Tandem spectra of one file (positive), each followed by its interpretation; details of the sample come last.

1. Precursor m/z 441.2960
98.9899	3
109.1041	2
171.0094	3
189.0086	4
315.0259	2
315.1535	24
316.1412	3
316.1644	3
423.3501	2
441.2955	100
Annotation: The ion is C26H42NaO4+. This scan alone may not settle the call. Retention time: 8.4 min.

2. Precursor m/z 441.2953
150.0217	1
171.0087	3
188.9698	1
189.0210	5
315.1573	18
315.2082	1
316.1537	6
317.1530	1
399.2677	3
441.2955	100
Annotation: The ion is C26H42NaO4+. This scan alone may not settle the call. Retention time: 8.4 min.

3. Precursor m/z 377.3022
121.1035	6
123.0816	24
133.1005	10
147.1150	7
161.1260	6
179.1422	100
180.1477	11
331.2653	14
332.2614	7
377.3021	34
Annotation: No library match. No confident formula. Small ions: 133.1005 C10H13+. Retention time: 8.5 min.

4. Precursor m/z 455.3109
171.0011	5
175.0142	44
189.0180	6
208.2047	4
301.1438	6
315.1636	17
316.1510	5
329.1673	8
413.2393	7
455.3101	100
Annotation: Ion formula probably C27H44NaO4+. This scan alone may not settle the call. Retention time: 8.5 min.

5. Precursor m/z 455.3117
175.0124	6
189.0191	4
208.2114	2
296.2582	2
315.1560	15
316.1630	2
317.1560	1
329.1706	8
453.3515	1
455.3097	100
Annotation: Ion formula probably C27H44NaO4+. Class: Benzene and substituted derivatives. Retention time: 8.6 min.
Peak formulas, by exact mass: 315.1560 = C17H24NaO4+ (C10H20 lost); 316.1630 = C17H25NaO4+•; 329.1706 = C18H26NaO4+ (C9H18 lost); 455.3097 = C27H44NaO4+ (precursor)
Candidates for C27H44O4 [M+Na]+, with the chance of each: 2-O-decyl 1-O-nonyl benzene-1,2-dicarboxylate, CCCCCCCCCCOC(=O)c1ccccc1C(=O)OCCCCCCCCC: 0.18; CC(C)CCCCCCCOC(=O)c1ccccc1C(=O)OCCCCCCC(C)C: 0.10; 2-O-(8-methylnonyl) 1-O-nonyl benzene-1,2-dicarboxylate, CCCCCCCCCOC(=O)c1ccccc1C(=O)OCCCCCCCC(C)C: 0.08; 1-O-decyl 2-O-(7-methyloctyl) benzene-1,2-dicarboxylate, CCCCCCCCCCOC(=O)c1ccccc1C(=O)OCCCCCCC(C)C: 0.05; something else: 0.59

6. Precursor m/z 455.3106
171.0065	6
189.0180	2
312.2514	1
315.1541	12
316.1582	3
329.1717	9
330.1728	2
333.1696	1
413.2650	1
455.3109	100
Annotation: Tentatively CC(C)CCCCCCCOC(=O)c1ccccc1C(=O)OCCCCCCC(C)C or a related isomer (C27H44O4, [M+Na]+). Class: Benzene and substituted derivatives. Retention time: 8.6 min.
Peak formulas, by exact mass: 315.1541 = C17H24NaO4+ (C10H20 lost); 329.1717 = C18H26NaO4+ (C9H18 lost); 413.2650 = C24H38NaO4+ (C3H6 lost); 455.3109 = C27H44NaO4+ (precursor)
Candidates for C27H44O4 [M+Na]+, with the chance of each: 2-O-decyl 1-O-nonyl benzene-1,2-dicarboxylate, CCCCCCCCCCOC(=O)c1ccccc1C(=O)OCCCCCCCCC: 0.30; CC(C)CCCCCCCOC(=O)c1ccccc1C(=O)OCCCCCCC(C)C: 0.12; 1-O-decyl 2-O-(7-methyloctyl) benzene-1,2-dicarboxylate, CCCCCCCCCCOC(=O)c1ccccc1C(=O)OCCCCCCC(C)C: 0.04; 2-O-(8-methylnonyl) 1-O-nonyl benzene-1,2-dicarboxylate, CCCCCCCCCOC(=O)c1ccccc1C(=O)OCCCCCCCC(C)C: 0.03; something else: 0.51

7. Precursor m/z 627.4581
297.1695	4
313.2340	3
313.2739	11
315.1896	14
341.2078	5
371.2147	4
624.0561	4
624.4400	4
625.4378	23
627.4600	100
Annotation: Ion formula probably C39H63O6+. This scan alone may not settle the call. Retention time: 8.7 min.

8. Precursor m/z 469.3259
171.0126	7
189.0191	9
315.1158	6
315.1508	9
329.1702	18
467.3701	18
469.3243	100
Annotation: Ion formula probably C28H46NaO4+. Retention time: 8.7 min.

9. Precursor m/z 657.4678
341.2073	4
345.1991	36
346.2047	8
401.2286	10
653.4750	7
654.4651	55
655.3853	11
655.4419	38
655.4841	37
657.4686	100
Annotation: Ion formula probably C38H66NaO7+. This scan alone may not settle the call. Some main peaks are unassigned, so the spectrum may be mixed. Retention time: 8.7 min.

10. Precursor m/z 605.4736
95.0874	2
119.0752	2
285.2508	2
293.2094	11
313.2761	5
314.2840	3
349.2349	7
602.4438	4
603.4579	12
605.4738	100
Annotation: Ion formula probably C37H65O6+. Retention time: 8.8 min.

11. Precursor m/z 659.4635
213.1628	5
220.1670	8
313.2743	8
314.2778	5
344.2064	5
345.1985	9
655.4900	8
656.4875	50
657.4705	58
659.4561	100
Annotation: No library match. No confident formula. Retention time: 9.0 min.

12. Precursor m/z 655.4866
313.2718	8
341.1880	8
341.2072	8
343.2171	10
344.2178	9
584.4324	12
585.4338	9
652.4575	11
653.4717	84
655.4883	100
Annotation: Ion formula probably C39H68NaO6+. This scan alone may not settle the call. Retention time: 9.0 min.

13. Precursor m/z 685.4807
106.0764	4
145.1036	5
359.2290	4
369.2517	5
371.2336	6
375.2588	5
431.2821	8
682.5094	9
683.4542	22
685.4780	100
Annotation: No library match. No confident formula. Retention time: 9.1 min.

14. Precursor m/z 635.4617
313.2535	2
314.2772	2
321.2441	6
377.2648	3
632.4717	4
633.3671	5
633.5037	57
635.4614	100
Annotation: Ion formula probably C34H68O8P+. This scan alone may not settle the call. Retention time: 9.2 min.

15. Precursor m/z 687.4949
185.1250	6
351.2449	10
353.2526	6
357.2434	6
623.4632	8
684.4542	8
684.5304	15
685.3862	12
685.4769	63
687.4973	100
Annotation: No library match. No confident formula. Retention time: 9.3 min.

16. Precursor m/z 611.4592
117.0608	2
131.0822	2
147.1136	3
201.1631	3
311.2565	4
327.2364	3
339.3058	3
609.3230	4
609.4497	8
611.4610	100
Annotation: Ion formula probably C37H64NaO5+. This scan alone may not settle the call. Retention time: 9.3 min.

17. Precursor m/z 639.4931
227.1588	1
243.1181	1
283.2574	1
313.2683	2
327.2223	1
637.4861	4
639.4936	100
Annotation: Ion formula probably C41H67O5+. This scan alone may not settle the call. Retention time: 9.7 min.

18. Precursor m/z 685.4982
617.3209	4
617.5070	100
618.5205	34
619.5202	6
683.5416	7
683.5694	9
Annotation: Reads as inorganic or metal-containing ion. This scan alone may not settle the call. Retention time: 10.4 min.

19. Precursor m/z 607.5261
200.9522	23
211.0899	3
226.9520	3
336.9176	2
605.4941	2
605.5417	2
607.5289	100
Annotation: Ion formula probably C38H71O5+. Another ion of the same compound would help confirm this. Retention time: 10.5 min.

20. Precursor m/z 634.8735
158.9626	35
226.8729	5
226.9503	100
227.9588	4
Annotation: Reads as inorganic or metal-containing ion. Retention time: 10.7 min.

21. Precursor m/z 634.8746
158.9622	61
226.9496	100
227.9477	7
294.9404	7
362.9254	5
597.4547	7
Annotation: Reads as inorganic or metal-containing ion. Retention time: 10.8 min.

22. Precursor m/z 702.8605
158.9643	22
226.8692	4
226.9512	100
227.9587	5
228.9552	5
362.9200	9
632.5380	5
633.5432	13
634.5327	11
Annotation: Likely salt cluster ion: C10O10F15Na6+. Retention time: 10.8 min.

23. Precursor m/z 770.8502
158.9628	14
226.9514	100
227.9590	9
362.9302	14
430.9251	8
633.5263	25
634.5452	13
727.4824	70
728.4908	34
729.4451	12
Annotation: Likely salt cluster ion: C11H7O18F6Na10+. This scan alone may not settle the call. Retention time: 10.8 min.

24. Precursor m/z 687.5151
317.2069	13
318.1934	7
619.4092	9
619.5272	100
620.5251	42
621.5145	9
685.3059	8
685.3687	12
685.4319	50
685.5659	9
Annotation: Reads as inorganic or metal-containing ion. Retention time: 10.9 min.

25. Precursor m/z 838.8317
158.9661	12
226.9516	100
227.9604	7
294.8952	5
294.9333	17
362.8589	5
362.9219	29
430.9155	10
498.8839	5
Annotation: Likely salt cluster ion: C12H8O20F6Na11+. Retention time: 11.2 min.

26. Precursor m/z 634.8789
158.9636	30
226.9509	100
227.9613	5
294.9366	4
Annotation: Reads as inorganic or metal-containing ion. Retention time: 11.3 min.

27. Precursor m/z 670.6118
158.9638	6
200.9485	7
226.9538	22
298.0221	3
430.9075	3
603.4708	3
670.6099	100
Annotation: Reads as inorganic or metal-containing ion. Retention time: 11.4 min.

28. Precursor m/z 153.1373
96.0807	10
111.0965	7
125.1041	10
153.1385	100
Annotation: Ion formula probably C9H17N2+. This scan alone may not settle the call. Retention time: 11.6 min.

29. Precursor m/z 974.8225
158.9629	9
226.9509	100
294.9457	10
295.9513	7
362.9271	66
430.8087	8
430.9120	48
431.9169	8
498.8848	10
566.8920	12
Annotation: Likely salt cluster ion: C14H14O28Na15+. Retention time: 11.6 min.

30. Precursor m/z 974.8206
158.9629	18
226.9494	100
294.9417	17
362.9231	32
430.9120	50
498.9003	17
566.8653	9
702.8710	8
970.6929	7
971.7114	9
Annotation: Likely salt cluster ion: C14H14O28Na15+. Retention time: 11.7 min.

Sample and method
Source given for the study: animalia
Mass spectrometer: maXis
Preparation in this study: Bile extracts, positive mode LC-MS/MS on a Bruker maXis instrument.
Run details: material: bile; method: positive mode LC-MS/MS, maXis
Study: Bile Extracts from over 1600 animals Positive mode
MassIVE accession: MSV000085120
